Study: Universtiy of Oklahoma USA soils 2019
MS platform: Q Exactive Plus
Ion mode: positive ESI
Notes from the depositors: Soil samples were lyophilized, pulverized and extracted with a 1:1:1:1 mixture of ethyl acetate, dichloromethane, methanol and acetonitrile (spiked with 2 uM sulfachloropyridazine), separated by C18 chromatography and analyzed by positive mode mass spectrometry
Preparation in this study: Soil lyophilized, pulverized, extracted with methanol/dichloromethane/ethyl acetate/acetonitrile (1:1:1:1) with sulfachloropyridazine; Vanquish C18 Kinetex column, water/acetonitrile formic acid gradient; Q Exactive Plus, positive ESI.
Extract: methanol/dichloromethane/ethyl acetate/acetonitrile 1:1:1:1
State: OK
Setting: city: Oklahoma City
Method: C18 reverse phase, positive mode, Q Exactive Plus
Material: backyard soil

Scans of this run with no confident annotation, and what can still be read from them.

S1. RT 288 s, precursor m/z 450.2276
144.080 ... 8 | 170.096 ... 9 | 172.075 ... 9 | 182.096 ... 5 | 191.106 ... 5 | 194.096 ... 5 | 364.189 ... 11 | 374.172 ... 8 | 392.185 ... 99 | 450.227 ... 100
Ion formula probably C27H32NO5+. Estimated probability 0.74.
Peaks: 450.227 = C27H32NO5+ (precursor); 392.185 = C24H26NO4+ loss of C3H6O; 194.096 = C14H12N+; 191.106 = C12H15O2+; 182.096 = C13H12N+; 172.075 = C11H10NO+; 170.096 = C12H12N+; 144.080 = C10H10N+
Chance of each structure for C27H31NO5 [M+H]+: CC1(C)OC23CCC4(C)C(O)(C2=CC(=O)C1O3)C(O)CC1Cc2c([nH]c3ccccc23)C14C (0.39); not listed (0.61)

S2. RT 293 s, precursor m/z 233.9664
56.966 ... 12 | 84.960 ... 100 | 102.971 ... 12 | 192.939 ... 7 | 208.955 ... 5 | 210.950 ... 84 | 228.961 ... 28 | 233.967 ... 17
Reads as inorganic or metal-containing ion. Estimated probability 0.80.

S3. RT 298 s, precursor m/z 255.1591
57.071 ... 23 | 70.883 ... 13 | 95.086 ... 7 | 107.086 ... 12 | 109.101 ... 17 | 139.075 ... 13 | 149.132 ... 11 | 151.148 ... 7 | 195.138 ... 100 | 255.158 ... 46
Likely formula C14H22O4 ([M+H]+, ion C14H23O4+). Estimated probability 0.88.
Peaks: 255.158 = C14H23O4+ (precursor); 195.138 = C12H19O2+ loss of C2H4O2; 151.148 = C11H19+; 149.132 = C11H17+; 139.075 = C8H11O2+; 109.101 = C8H13+; 107.086 = C8H11+; 95.086 = C7H11+; 57.071 = C4H9+

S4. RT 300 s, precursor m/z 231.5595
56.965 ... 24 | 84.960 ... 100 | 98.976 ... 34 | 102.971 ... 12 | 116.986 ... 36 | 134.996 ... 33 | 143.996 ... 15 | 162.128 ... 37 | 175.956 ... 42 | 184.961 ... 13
Reads as inorganic or metal-containing ion. Estimated probability 0.80.

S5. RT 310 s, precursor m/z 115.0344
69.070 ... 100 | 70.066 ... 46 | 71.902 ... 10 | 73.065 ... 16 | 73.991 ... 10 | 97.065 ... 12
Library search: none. No formula scored well.

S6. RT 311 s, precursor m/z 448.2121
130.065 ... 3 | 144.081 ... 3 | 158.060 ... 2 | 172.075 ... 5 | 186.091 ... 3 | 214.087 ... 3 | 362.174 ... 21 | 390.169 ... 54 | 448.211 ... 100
Ion formula probably C27H30NO5+. Estimated probability 0.74.
Peaks: 448.211 = C27H30NO5+ (precursor); 390.169 = C24H24NO4+ loss of C3H6O; 362.174 = C23H24NO3+ loss of C4H6O2; 214.087 = C13H12NO2+; 186.091 = C12H12NO+; 172.075 = C11H10NO+; 158.060 = C10H8NO+; 144.081 = C10H10N+; 130.065 = C9H8N+

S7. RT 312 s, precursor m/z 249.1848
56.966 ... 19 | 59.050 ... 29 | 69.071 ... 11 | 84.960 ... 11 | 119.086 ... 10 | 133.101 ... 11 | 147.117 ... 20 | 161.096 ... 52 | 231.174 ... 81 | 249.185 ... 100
Likely formula C16H24O2 ([M+H]+, ion C16H25O2+). Estimated probability 0.78.
Peaks: 249.185 = C16H25O2+ (precursor); 231.174 = C16H23O+ loss of H2O; 161.096 = C11H13O+ loss of C5H12O; 147.117 = C11H15+; 133.101 = C10H13+; 119.086 = C9H11+; 69.071 = C5H9+; 59.050 = C3H7O+

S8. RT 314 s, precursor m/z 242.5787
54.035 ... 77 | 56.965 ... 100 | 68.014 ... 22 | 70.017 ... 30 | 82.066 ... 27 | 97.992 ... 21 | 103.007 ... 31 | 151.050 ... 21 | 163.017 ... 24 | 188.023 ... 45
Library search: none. No formula scored well.

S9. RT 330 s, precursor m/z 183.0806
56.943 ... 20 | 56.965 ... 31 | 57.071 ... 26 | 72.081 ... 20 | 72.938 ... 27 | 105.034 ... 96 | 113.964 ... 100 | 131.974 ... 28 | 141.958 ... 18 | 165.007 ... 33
The ion is C13H11O+. Much of the strong signal is not assigned to this ion.

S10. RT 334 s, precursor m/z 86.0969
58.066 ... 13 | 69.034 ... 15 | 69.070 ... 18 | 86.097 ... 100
Likely formula C5H11N ([M+H]+, ion C5H12N+). Estimated probability 0.90.
Peaks: 86.097 = C5H12N+ (precursor); 69.070 = C5H9+ loss of NH3; 58.066 = C3H8N+ loss of C2H4
Chance of each structure for C5H11N [M+H]+: Piperidine, C1CCNCC1 (0.41); 3-methylbutan-1-imine, CC(C)CC=N (0.10); 2-methylbutan-1-imine, CCC(C)C=N (0.04); not listed (0.45)

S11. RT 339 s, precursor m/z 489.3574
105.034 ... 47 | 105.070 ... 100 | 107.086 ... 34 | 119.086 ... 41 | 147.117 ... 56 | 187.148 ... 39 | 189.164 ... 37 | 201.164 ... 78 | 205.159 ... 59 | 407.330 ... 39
Likely formula C30H48O5 ([M+H]+, ion C30H49O5+). Likely class: Prenol lipids. Estimated probability 0.95.
Peaks: 407.330 = C29H43O+ loss of CH6O4; 205.159 = C14H21O+; 201.164 = C15H21+; 189.164 = C14H21+; 187.148 = C14H19+; 147.117 = C11H15+; 119.086 = C9H11+; 107.086 = C8H11+; 105.070 = C8H9+; 105.034 = C7H5O+
Chance of each structure for C30H48O5 [M+H]+: euscaphic acid, CC1CCC2(C(=O)O)CCC3(C)C(=CCC4C5(C)CC(O)C(O)C(C)(C)C5CCC43C)C2C1(C)O (0.11); Asiatic Acid, CC1CCC2(C(=O)O)CCC3(C)C(=CCC4C5(C)CC(O)C(O)C(C)(CO)C5CCC43C)C2C1C (0.09); CC1CC(C(=O)O)C2CCC3(C)C(=CCC4C5(C)CC(O)C(O)C(C)(CO)C5CCC43C)C2C1C (0.05); CC1CCC2(C(=O)O)CCC3(C)C(=CCC4C5(C)CCC(O)(O)C(C)(CO)C5CCC43C)C2C1C (0.03); arjunic acid, CC1(C)CCC2(C(=O)O)CCC3(C)C(=CCC4C5(C)CC(O)C(O)C(C)(C)C5CCC43C)C2C1O (0.03); not listed (0.69)

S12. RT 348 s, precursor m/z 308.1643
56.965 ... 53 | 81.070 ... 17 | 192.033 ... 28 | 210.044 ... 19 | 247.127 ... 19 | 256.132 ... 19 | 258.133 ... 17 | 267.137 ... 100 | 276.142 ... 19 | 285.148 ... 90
Ion formula probably C20H22NO2+. Much of the strong signal is not assigned to this ion.

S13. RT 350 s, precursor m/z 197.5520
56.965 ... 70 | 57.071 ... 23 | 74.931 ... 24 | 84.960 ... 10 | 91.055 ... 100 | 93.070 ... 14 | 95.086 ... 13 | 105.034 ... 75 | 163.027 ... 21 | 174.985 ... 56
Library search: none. No formula scored well.

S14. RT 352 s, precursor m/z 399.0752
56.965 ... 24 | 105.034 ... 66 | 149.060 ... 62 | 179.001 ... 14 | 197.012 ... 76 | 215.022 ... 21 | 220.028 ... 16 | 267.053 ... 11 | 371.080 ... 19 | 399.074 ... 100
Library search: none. No formula scored well. Precursor loses CO to 371.080.

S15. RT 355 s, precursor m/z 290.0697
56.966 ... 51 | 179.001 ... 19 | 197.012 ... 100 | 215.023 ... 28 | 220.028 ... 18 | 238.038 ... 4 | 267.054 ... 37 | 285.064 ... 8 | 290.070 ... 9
Reads as calcium adduct ion (CaC13H16NO4+). Estimated probability 0.84.
